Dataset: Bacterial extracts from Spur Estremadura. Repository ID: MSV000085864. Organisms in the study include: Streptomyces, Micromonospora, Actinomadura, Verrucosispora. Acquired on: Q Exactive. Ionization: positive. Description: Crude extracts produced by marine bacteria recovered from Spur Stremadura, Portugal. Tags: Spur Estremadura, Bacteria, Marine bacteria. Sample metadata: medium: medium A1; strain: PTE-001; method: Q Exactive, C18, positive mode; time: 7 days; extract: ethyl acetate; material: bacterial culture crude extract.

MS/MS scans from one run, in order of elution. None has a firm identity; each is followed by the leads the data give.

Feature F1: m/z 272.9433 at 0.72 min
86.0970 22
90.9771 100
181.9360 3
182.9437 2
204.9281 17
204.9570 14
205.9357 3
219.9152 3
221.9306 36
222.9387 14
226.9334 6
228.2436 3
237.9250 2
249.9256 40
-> Likely inorganic or metal-containing ion.

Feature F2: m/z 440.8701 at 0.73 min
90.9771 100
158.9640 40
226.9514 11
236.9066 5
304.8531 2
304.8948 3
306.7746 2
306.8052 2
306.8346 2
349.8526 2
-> Likely inorganic or metal-containing ion.

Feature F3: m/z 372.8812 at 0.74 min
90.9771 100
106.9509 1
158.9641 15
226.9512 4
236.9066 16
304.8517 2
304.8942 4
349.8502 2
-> Likely inorganic or metal-containing ion.

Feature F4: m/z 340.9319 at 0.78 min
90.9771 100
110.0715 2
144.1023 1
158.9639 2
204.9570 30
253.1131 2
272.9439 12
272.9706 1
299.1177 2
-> Likely inorganic or metal-containing ion.

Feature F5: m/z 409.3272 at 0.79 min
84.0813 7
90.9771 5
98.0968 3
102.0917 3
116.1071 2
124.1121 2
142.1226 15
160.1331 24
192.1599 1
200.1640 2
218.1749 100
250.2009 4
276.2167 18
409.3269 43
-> Likely formula C20H44N2O6 ([M+H]+, ion C20H45N2O6+).
Candidates for C20H44N2O6 [M+H]+, with the chance of each: CC(O)COC(C)CN(CCN(CC(C)O)CC(C)OCC(C)O)CC(C)O (in silico) (0.10) | other (0.90)
Assigned peaks: 409.3269 precursor | 276.2167 C14H30NO4+ | 250.2009 C12H28NO4+ | 218.1749 C11H24NO3+ | 160.1331 C8H18NO2+ | 142.1226 C8H16NO+ | 84.0813 C5H10N+

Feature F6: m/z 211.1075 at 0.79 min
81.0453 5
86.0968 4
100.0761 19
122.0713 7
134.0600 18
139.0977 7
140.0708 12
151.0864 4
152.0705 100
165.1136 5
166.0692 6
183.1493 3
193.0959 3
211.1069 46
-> Tentatively CC(=O)NCc1c(CO)cnc(C)c1O (C10H14N2O3, [M+H]+). Likely class: Pyridines and derivatives.
Candidates for C10H14N2O3 [M+H]+, with the chance of each: CC(=O)NCc1c(CO)cnc(C)c1O (0.61) | CC(=O)NCc1c(C)cc(C)n(O)c1=O (0.04) | CC(=O)OCc1cnc(C)c(O)c1CN (0.04) | other (0.31)
Assigned peaks: 211.1069 precursor | 152.0705 C8H10NO2+ | 151.0864 C8H11N2O+ | 140.0708 C7H10NO2+ | 134.0600 C8H8NO+ | 100.0761 C5H10NO+ | 81.0453 C4H5N2+

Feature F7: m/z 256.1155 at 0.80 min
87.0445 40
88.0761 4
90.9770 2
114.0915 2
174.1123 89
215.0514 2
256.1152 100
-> [M+Na]+ of C10H19NO5, probably 2-[2-acetyloxyethyl(2-hydroxyethyl)amino]ethyl acetate, CC(=O)OCCN(CCO)CCOC(C)=O.
Candidates for C10H19NO5 [M+Na]+, with the chance of each: 2-[2-acetyloxyethyl(2-hydroxyethyl)amino]ethyl acetate, CC(=O)OCCN(CCO)CCOC(C)=O (0.79) | other (0.21)
Assigned peaks: 256.1152 precursor | 174.1123 C8H16NO3+ (piece *CCN(CCO)CCOC(C)=O) | 88.0761 C4H10NO+ | 87.0445 C4H7O2+ (piece *CCOC(C)=O)

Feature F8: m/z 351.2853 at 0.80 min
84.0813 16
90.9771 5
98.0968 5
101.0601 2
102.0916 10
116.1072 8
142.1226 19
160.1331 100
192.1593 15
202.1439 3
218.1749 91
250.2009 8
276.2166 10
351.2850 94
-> Tentatively CC(O)COC(C)CN(CCN(CC(C)O)CC(C)O)CC(C)O (C17H38N2O5, [M+H]+).
Candidates for C17H38N2O5 [M+H]+, with the chance of each: CC(O)COC(C)CN(CCN(CC(C)O)CC(C)O)CC(C)O (0.60) | other (0.40)
Assigned peaks: 351.2850 precursor | 276.2166 C14H30NO4+ | 250.2009 C12H28NO4+ | 218.1749 C11H24NO3+ | 192.1593 C9H22NO3+ | 160.1331 C8H18NO2+ | 142.1226 C8H16NO+ | 116.1072 C6H14NO+ | 102.0916 C5H12NO+ | 98.0968 C6H12N+ | 84.0813 C5H10N+

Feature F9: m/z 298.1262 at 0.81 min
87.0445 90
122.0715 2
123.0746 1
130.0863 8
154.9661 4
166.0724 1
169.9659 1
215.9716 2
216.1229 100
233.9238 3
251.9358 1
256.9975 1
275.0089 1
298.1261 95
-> Tentatively 2-[bis(2-acetyloxyethyl)amino]ethyl acetate, CC(=O)OCCN(CCOC(C)=O)CCOC(C)=O (C12H21NO6, [M+Na]+). Likely class: Carboxylic acids and derivatives.
Candidates for C12H21NO6 [M+Na]+, with the chance of each: 2-[bis(2-acetyloxyethyl)amino]ethyl acetate, CC(=O)OCCN(CCOC(C)=O)CCOC(C)=O (0.68) | other (0.32)
Assigned peaks: 298.1261 precursor | 216.1229 C10H18NO4+ | 130.0863 C6H12NO2+ | 87.0445 C4H7O2+

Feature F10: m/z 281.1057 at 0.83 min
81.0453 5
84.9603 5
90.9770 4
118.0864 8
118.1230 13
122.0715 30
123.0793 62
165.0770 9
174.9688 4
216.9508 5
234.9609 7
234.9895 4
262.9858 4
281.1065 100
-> Likely formula C12H16N4O2S ([M+H]+, ion C12H17N4O2S+).
Candidates, with the chance of each: Cc1ncc(Cn2c(C)c(CCO)sc2=O)c(N)n1 as [M+H]+ (0.44) | Cc1ncc(C[n+]2csc(CCOO)c2C)c(N)n1 as [M]+ (0.17) | other (0.39)
Assigned peaks: 281.1065 precursor | 165.0770 C7H9N4O+ | 123.0793 C6H9N3+• | 122.0715 C6H8N3+ | 118.0864 C5H12NO2+ | 81.0453 C4H5N2+

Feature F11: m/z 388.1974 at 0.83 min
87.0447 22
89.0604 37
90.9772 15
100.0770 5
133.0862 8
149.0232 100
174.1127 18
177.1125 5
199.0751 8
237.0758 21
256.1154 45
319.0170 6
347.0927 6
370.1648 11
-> Ion formula probably C18H30NO8+. A better scan would help confirm this.
Assigned peaks: 199.0751 C13H11O2+ | 177.1125 C8H17O4+ | 174.1127 C8H16NO3+ | 149.0232 C8H5O3+ | 133.0862 C6H13O3+ | 89.0604 C4H9O2+ | 87.0447 C4H7O2+

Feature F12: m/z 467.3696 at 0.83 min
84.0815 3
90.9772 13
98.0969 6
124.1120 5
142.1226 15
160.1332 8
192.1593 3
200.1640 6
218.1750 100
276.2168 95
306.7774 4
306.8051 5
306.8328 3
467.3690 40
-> Ion formula probably C23H51N2O7+.
Assigned peaks: 467.3690 precursor | 276.2168 C14H30NO4+ | 218.1750 C11H24NO3+ | 200.1640 C11H22NO2+ | 160.1332 C8H18NO2+ | 142.1226 C8H16NO+ | 124.1120 C8H14N+ | 98.0969 C6H12N+

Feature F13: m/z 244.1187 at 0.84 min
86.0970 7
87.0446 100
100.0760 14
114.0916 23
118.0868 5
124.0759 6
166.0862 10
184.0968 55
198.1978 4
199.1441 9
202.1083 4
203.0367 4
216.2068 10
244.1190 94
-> Precursor loses C2H4O2 to 184.0968. Small ions: 166.0862 C9H12NO2+, 124.0759 C7H10NO+, 114.0916 C6H12NO+, 100.0760 C5H10NO+.

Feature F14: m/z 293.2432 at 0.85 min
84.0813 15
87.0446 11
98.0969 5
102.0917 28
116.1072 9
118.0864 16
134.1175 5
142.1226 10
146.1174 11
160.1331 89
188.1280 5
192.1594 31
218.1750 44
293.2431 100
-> [M+H]+ of C14H32N2O4, probably Edetol, CC(O)CN(CCN(CC(C)O)CC(C)O)CC(C)O. Likely class: Organonitrogen compounds.
Candidates for C14H32N2O4 [M+H]+, with the chance of each: Edetol, CC(O)CN(CCN(CC(C)O)CC(C)O)CC(C)O (0.72) | CCC(O)N(CCN(C(O)CC)C(O)CC)C(O)CC (0.04) | other (0.24)
Assigned peaks: 293.2431 precursor | 218.1750 C11H24NO3+ | 192.1594 C9H22NO3+ | 160.1331 C8H18NO2+ (piece *CCN(CC(C)O)CC(C)O) | 146.1174 C7H16NO2+ (piece *CN(CC(C)O)CC(C)O) | 142.1226 C8H16NO+ | 134.1175 C6H16NO2+ (piece *N(CC(C)O)CC(C)O) | 118.0864 C5H12NO2+ | 116.1072 C6H14NO+ | 102.0917 C5H12NO+ | 98.0969 C6H12N+ | 87.0446 C4H7O2+ | 84.0813 C5H10N+

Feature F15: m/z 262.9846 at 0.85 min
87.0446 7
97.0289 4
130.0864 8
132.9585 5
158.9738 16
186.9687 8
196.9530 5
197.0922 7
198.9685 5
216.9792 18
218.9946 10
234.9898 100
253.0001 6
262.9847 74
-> Precursor loses CO to 234.9898, CO2 to 218.9946, CH2O2 to 216.9792.

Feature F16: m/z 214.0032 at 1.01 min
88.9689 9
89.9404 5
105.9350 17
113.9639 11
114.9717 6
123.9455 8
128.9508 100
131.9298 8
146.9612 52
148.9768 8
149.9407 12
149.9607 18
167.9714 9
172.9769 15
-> Likely inorganic or metal-containing ion.

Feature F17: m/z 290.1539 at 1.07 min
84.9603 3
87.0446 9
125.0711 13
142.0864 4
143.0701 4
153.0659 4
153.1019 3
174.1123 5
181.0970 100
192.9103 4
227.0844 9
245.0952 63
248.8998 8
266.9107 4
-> Ion formula probably C12H24N3O3S+.
Assigned peaks: 245.0952 C10H17N2O3S+ | 227.0844 C10H15N2O2S+ | 181.0970 C9H13N2O2+ | 174.1123 C8H16NO3+ | 153.0659 C7H9N2O2+ | 143.0701 C7H11O3+ | 125.0711 C6H9N2O+ | 87.0446 C4H7O2+

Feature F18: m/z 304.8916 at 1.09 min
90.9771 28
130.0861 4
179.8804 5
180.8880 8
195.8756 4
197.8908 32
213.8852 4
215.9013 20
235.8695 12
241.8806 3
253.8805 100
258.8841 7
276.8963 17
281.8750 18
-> Likely inorganic or metal-containing ion.

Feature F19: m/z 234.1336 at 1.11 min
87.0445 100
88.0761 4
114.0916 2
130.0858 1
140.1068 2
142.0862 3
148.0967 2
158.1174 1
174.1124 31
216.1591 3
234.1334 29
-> Tentatively 2-[2-acetyloxyethyl(2-hydroxyethyl)amino]ethyl acetate, CC(=O)OCCN(CCO)CCOC(C)=O (C10H19NO5, [M+H]+). Likely class: Carboxylic acids and derivatives.
Candidates for C10H19NO5 [M+H]+, with the chance of each: 2-[2-acetyloxyethyl(2-hydroxyethyl)amino]ethyl acetate, CC(=O)OCCN(CCO)CCOC(C)=O (0.64) | other (0.36)
Assigned peaks: 234.1334 precursor | 174.1124 C8H16NO3+ | 87.0445 C4H7O2+

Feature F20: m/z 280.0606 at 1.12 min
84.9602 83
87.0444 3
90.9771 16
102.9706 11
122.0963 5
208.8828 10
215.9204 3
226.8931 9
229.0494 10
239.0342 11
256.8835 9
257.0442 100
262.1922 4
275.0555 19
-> Likely calcium adduct ion: CaC10H14N3O4+.

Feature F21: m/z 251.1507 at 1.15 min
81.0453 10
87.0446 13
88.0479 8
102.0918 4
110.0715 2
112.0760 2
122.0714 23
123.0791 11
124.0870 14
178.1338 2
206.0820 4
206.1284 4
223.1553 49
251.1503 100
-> Ion formula probably C12H19N4O2+.
Candidates for C12H18N4O2 [M+H]+, with the chance of each: CC(=CCCO)N(C=O)Cc1cnc(C)nc1N (0.20) | Cyclo(histidyl-leucyl), CC(C)CC1NC(=O)C(Cc2cnc[nH]2)NC1=O (0.12) | other (0.68)
Assigned peaks: 251.1503 precursor | 223.1553 C11H19N4O+ | 206.1284 C11H16N3O+ | 178.1338 C10H16N3+ | 124.0870 C6H10N3+ | 123.0791 C6H9N3+• | 122.0714 C6H8N3+ | 110.0715 C5H8N3+ | 102.0918 C5H12NO+ | 87.0446 C4H7O2+ | 81.0453 C4H5N2+

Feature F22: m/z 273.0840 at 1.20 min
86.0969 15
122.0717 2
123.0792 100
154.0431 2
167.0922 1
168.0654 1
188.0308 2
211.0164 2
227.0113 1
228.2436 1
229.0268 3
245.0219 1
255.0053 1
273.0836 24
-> Small ions: 86.0969 C5H12N+. Often a marker: 86.0969 (leucine or isoleucine immonium); isomers are possible. Candidate ion formulas, none certain: C10H17N4OS2+ (score 0.10, explains 71%).

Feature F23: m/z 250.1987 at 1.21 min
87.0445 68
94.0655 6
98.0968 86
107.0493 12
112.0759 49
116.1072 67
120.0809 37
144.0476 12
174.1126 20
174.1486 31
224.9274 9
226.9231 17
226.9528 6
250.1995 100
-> Small ions: 174.1486 C9H20NO2+.

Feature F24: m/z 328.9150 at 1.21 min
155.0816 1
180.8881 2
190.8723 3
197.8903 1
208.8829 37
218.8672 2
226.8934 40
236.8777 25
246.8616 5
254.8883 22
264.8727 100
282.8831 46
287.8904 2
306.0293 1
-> Likely inorganic or metal-containing ion.

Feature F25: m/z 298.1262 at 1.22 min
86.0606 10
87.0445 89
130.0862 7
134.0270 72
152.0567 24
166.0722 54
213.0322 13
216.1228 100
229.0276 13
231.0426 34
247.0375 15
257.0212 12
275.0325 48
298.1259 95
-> [M+Na]+ of C12H21NO6, probably 2-[bis(2-acetyloxyethyl)amino]ethyl acetate, CC(=O)OCCN(CCOC(C)=O)CCOC(C)=O.

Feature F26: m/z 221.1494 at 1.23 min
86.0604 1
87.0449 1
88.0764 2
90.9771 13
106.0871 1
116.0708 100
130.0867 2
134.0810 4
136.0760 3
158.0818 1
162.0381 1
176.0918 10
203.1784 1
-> Ion formula probably C9H21N2O4+. Likely class: Carboxylic acids and derivatives.
Assigned peaks: 176.0918 C7H14NO4+ | 134.0810 C5H12NO3+ | 116.0708 C5H10NO2+

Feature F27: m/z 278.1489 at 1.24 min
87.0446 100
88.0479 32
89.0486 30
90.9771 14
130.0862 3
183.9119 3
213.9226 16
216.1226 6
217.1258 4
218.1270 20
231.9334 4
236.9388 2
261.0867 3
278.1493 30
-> Precursor loses C2H4O2 to 218.1270. Small ions: 87.0446 C4H7O2+.

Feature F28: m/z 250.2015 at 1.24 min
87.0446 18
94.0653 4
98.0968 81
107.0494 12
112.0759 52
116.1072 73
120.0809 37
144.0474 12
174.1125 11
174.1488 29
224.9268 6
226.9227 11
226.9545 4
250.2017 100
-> Ion formula probably C12H28NO4+.
Assigned peaks: 250.2017 precursor | 174.1488 C9H20NO2+ | 120.0809 C8H10N+ | 116.1072 C6H14NO+ | 112.0759 C6H10NO+ | 107.0494 C7H7O+ | 98.0968 C6H12N+ | 94.0653 C6H8N+ | 87.0446 C4H7O2+

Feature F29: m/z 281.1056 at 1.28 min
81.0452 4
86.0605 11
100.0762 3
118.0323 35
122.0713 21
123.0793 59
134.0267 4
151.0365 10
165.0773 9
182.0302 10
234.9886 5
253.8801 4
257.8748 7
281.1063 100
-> Tentatively Cc1ncc(Cn2c(C)c(CCO)sc2=O)c(N)n1 (C12H16N4O2S, [M+H]+). A better scan would help confirm this.
Candidates for C12H16N4O2S [M+H]+, with the chance of each: Cc1ncc(Cn2c(C)c(CCO)sc2=O)c(N)n1 (0.52) | other (0.48)
Assigned peaks: 281.1063 precursor | 165.0773 C7H9N4O+ | 134.0267 C4H8NO2S+ | 123.0793 C6H9N3+• | 122.0713 C6H8N3+ | 118.0323 C4H8NOS+ | 100.0762 C5H10NO+ | 86.0605 C4H8NO+ | 81.0452 C4H5N2+
